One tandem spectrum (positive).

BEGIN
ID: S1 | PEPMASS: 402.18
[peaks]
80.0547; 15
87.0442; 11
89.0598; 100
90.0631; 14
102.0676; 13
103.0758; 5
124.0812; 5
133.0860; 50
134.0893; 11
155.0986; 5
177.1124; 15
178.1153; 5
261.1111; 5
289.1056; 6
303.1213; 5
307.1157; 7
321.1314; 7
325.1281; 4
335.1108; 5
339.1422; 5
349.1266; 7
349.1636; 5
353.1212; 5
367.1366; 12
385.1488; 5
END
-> Probably not a sample metabolite as such: calcium adduct ion, CaC17H32NO7+. This scan alone may not settle the call. RT = 5.1 min

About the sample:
Source given for the study: environmental samples
MS platform: Q Exactive
Material: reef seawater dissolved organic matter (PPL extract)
Extract: solid-phase extraction (PPL)
Setting: coral reef, Moorea
Project: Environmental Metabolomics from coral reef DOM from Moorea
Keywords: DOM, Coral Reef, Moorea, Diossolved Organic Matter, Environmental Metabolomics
